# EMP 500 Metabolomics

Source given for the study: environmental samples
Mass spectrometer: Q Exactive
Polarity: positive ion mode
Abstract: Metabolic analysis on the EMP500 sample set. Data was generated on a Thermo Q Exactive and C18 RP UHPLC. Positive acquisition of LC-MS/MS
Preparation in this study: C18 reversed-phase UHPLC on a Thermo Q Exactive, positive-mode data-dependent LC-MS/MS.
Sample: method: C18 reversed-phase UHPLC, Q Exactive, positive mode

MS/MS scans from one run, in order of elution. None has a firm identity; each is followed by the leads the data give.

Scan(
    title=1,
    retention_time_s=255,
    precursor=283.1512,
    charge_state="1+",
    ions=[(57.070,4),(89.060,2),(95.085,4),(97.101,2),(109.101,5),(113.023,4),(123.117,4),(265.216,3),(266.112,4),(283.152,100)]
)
Ion C13H24NaO5+, likely [M+Na]+ of C13H24O5; structure open. Another ion of the same compound would help confirm this. (p = 0.72).
Fragment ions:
  57.070 = C4H9+
  89.060 = C4H9O2+
  95.085 = C7H11+
  97.101 = C7H13+
  109.101 = C8H13+
  113.023 = C5H5O3+
  123.117 = C9H15+
  283.152 = C13H24NaO5+ precursor

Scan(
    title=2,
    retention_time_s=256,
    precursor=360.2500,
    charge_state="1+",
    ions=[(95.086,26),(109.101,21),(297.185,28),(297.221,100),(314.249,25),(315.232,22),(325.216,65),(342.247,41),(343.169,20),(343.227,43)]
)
Ion formula C20H35NNaO3+; adduct and structure open. Another ion of the same compound would help confirm this.

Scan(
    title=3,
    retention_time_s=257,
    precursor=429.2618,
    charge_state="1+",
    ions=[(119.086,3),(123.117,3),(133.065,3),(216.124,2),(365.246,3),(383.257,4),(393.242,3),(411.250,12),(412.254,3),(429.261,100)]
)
Best ion formula, uncertain: C24H38NaO5+. (p = 0.57).
Fragment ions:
  119.086 = C9H11+
  123.117 = C9H15+
  133.065 = C9H9O+
  365.246 = C23H34NaO2+
  383.257 = C23H36NaO3+
  411.250 = C24H36NaO4+
  429.261 = C24H38NaO5+ precursor

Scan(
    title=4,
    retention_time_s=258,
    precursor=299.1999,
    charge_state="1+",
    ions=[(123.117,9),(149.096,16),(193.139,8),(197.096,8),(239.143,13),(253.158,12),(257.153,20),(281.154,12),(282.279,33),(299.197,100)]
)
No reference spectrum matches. No confident formula. Precursor loses C3H6 to 257.153, C2H6O to 253.158. Small ions: 123.117 C9H15+.

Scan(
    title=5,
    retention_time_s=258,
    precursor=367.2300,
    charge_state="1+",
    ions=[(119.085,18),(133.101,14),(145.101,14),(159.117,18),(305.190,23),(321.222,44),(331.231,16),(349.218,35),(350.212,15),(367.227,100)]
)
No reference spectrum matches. No confident formula. Small ions: 159.117 C12H15+, 145.101 C11H13+, 133.101 C10H13+, 119.085 C9H11+.

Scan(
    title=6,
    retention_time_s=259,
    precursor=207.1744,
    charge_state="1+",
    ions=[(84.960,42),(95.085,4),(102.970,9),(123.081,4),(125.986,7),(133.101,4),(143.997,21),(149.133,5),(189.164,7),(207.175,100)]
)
Ion formula C14H23O+; adduct and structure open.

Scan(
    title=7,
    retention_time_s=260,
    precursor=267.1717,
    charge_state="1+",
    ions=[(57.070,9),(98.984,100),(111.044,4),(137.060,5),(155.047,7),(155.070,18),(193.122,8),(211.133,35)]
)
Likely Tributyl phosphate, CCCCOP(=O)(OCCCC)OCCCC (C12H27O4P, [M+H]+). Likely class: Organic phosphoric acids and derivatives. (p = 0.73).
Fragment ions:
  57.070 = C4H9+
  98.984 = H4O4P+
  155.047 = C4H12O4P+
Chance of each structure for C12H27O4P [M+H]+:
  Tributyl phosphate, CCCCOP(=O)(OCCCC)OCCCC: 0.73
  Triisobutyl phosphate, CC(C)COP(=O)(OCC(C)C)OCC(C)C: 0.06
  tritert-butyl phosphate, CC(C)(C)OP(=O)(OC(C)(C)C)OC(C)(C)C: 0.03
  not listed: 0.18

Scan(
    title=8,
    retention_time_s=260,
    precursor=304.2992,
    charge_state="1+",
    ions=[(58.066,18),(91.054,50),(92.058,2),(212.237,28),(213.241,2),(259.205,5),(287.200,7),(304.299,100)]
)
Tentatively Benzododecinium, CCCCCCCCCCCC[N+](C)(C)Cc1ccccc1 or a related isomer (C21H38N, [M]+). Likely class: Benzene and substituted derivatives. (p = 0.69).
Fragment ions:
  58.066 = C3H8N+
  91.054 = C7H7+
  212.237 = C14H30N+
  304.299 = C21H38N+ precursor
Chance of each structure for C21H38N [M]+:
  Benzododecinium, CCCCCCCCCCCC[N+](C)(C)Cc1ccccc1: 0.69
  not listed: 0.31

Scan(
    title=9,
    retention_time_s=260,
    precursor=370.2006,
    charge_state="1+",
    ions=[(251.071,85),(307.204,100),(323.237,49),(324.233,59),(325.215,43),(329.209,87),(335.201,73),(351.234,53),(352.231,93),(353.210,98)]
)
Best ion formula, uncertain: C22H28NO4+. A better scan would help confirm this.

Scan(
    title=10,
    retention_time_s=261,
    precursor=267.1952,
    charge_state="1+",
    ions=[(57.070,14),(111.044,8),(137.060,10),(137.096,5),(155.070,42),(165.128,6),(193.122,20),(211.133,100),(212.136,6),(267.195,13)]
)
Ion C16H27O3+, likely [M+H]+ of C16H26O3; structure open. (p = 0.87).
Fragment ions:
  57.070 = C4H9+
  111.044 = C6H7O2+
  137.060 = C8H9O2+
  137.096 = C9H13O+
  155.070 = C8H11O3+
  165.128 = C11H17O+
  193.122 = C12H17O2+
  211.133 = C12H19O3+
  267.195 = C16H27O3+ precursor

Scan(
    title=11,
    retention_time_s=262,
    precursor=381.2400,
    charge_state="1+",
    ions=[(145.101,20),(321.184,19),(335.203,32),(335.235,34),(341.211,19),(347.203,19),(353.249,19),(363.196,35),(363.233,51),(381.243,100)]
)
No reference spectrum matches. No confident formula. Precursor loses CH2O2 to 335.235. Small ions: 145.101 C11H13+.

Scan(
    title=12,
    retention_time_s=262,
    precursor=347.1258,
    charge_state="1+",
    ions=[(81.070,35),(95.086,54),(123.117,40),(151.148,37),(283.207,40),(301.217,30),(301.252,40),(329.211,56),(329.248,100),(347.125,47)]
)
Ion formula C20H20NaO4+; adduct and structure open. Another ion of the same compound would help confirm this.

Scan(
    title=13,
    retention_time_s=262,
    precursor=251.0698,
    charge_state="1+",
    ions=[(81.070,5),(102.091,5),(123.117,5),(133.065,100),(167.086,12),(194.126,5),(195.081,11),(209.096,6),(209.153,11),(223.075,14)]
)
Ion C16H11O3+, likely [M+H]+ of C16H10O3; structure open.

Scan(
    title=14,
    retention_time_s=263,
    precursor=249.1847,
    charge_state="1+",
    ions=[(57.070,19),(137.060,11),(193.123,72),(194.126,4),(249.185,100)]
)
Likely 3',5'-Bis(tert-butyl)-4'-hydroxyacetophenone, CC(=O)c1cc(C(C)(C)C)c(O)c(C(C)(C)C)c1 (C16H24O2, [M+H]+). (p = 0.76).
Fragment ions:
  57.070 = C4H9+
  137.060 = C8H9O2+
  193.123 = C12H17O2+
  249.185 = C16H25O2+ precursor
Chance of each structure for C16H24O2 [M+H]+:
  3',5'-Bis(tert-butyl)-4'-hydroxyacetophenone, CC(=O)c1cc(C(C)(C)C)c(O)c(C(C)(C)C)c1: 0.76
  1-(3,5-ditert-butyl-2-hydroxyphenyl)ethanone, CC(=O)c1cc(C(C)(C)C)cc(C(C)(C)C)c1O: 0.03
  7-tert-butyl-2,2,8-trimethyl-3,4-dihydrochromen-6-ol, Cc1c2c(cc(O)c1C(C)(C)C)CCC(C)(C)O2: 0.03
  not listed: 0.18

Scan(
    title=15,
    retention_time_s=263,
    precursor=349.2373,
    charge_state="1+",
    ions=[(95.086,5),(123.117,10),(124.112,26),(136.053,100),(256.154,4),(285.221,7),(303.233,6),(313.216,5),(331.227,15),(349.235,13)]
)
Ion C21H33O4+, likely [M+H]+ of C21H32O4; structure open. A better scan would help confirm this. (p = 0.81).
Fragment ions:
  95.086 = C7H11+
  123.117 = C9H15+
  136.053 = C8H8O2+•
  285.221 = C20H29O+
  303.233 = C20H31O2+
  313.216 = C21H29O2+
  331.227 = C21H31O3+
  349.235 = C21H33O4+ precursor
Chance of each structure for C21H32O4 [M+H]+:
  COC(=O)C1(C)CCCC2(C)C1CCC13CC(O)(CCC21)C1(C)OC31: 0.04
  COC(=O)C1(C)CCCC2(C)C1CC(O)C13C=C(C)C(O)(CCC21)C3: 0.03
  COC(=O)C1(C)CCCC2(C)C1CC(O)C13CC(=O)C(C)(CCC21)C3: 0.03
  not listed: 0.90
